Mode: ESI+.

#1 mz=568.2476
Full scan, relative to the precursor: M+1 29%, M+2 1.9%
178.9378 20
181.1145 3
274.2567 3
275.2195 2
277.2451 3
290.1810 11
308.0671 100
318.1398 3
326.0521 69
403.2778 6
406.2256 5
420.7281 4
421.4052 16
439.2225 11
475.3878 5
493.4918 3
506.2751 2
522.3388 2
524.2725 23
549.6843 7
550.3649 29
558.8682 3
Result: Formula candidates: C31H39FN3O2S2+ (63% of fragment height). Retention time: 3989 s. Collision energy 35.

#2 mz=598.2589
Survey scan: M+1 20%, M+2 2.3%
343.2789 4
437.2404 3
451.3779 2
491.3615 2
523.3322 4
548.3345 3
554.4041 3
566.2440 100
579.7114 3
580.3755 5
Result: Formula candidates: C34H39F3NO3S+ (42% of fragment height). Retention time: 4038 s. Collision energy 35.

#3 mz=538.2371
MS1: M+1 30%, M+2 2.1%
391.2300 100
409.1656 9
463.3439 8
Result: Formula candidates: C23H37N3NaO10+ (79% of fragment height). Retention time: 4007 s. Collision energy 35.

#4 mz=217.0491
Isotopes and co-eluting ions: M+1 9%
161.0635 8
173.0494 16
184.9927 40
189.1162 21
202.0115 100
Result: Composition C12H9O4+; not identified further. A better scan would help confirm this. Much of the strong signal is not assigned to this ion. Retention time: 4065 s. Collision energy 35.

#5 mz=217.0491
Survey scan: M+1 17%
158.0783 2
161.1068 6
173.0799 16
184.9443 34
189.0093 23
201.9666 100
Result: Composition C12H9O4+; not identified further. A better scan would help confirm this. Much of the strong signal is not assigned to this ion. Retention time: 4072 s. Collision energy 35.

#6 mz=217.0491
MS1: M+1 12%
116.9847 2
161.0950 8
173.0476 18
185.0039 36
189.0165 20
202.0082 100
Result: Composition C12H9O4+; not identified further. A better scan would help confirm this. Much of the strong signal is not assigned to this ion. Retention time: 4067 s. Collision energy 35.

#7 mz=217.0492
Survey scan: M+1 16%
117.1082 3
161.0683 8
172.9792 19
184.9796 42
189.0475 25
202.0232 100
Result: Composition C12H9O4+; not identified further. Much of the strong signal is not assigned to this ion. Retention time: 4075 s. Collision energy 35.

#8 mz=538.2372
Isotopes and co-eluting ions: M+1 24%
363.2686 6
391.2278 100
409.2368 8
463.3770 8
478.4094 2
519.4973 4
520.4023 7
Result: Formula candidates: C29H36N3O5S+ (51% of fragment height). Retention time: 4022 s. Collision energy 35.

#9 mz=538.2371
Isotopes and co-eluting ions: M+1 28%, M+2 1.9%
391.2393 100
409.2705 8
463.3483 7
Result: Unassigned. Retention time: 4011 s. Collision energy 35.

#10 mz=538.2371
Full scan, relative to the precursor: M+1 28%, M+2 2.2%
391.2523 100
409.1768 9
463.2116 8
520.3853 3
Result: Formula candidates: C29H36N3O5S+ (86% of fragment height). Retention time: 4002 s. Collision energy 35.

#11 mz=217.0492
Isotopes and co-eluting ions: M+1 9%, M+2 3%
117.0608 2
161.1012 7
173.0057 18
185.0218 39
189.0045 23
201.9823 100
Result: Composition C12H9O4+; not identified further. A better scan would help confirm this. Much of the strong signal is not assigned to this ion. Retention time: 4074 s. Collision energy 35.

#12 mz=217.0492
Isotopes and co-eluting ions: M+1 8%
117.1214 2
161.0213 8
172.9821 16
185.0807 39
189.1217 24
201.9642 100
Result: Composition C12H9O4+; not identified further. A better scan would help confirm this. Much of the strong signal is not assigned to this ion. Retention time: 4079 s. Collision energy 35.

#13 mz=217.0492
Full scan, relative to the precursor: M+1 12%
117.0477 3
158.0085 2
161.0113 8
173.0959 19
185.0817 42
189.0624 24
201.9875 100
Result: Reads as iron adduct ion (FeC6H18O3Na+). A better scan would help confirm this. Confidence 0.73. Retention time: 4059 s. Collision energy 35.

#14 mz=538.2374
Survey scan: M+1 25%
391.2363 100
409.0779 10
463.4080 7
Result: Formula candidates: C23H37N3NaO10+ (59% of fragment height). Retention time: 4004 s. Collision energy 35.

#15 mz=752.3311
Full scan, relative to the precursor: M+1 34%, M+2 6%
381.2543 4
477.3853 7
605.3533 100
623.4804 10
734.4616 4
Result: Formula candidates: C37H56NO11P2+ (73% of fragment height). Retention time: 3992 s. Collision energy 35.

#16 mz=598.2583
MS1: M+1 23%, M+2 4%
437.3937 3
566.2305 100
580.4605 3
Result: Formula candidates: C39H36NO5+ (53% of fragment height). Retention time: 4026 s. Collision energy 35.

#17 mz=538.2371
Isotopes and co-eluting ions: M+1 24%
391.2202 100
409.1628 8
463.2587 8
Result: Formula candidates: C29H36N3O5S+ (87% of fragment height). Retention time: 4005 s. Collision energy 35.

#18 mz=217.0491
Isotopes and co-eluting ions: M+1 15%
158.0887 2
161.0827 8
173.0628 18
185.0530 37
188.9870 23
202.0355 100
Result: Composition C12H9O4+; not identified further. A better scan would help confirm this. Much of the strong signal is not assigned to this ion. Retention time: 4069 s. Collision energy 35.

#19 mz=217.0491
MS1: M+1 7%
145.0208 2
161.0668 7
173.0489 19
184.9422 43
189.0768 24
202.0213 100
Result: Reads as iron adduct ion (FeC6H18O3Na+). A better scan would help confirm this. Confidence 0.73. Retention time: 4061 s. Collision energy 35.

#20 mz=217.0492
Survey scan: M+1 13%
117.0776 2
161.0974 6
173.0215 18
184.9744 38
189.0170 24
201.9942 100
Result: Composition C12H9O4+; not identified further. A better scan would help confirm this. Much of the strong signal is not assigned to this ion. Retention time: 4064 s. Collision energy 35.

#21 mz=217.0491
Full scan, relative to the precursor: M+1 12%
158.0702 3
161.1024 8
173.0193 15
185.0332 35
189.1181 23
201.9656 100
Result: Composition C12H9O4+; not identified further. A better scan would help confirm this. Much of the strong signal is not assigned to this ion. Retention time: 4070 s. Collision energy 35.

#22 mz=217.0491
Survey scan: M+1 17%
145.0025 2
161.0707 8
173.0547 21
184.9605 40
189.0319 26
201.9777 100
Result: Composition C12H9O4+; not identified further. A better scan would help confirm this. Much of the strong signal is not assigned to this ion. Retention time: 4077 s. Collision energy 35.

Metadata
Listed for the study as a whole: Petroselinum crispum, blank sample
Instrument: LTQ-FT (Thermo Fisher Scientific)
Sample: treatment: cultivation shelf grown, 34S labeled; tissue: root; cultivar: Paramount
Project: LC-MS analysis of parsley
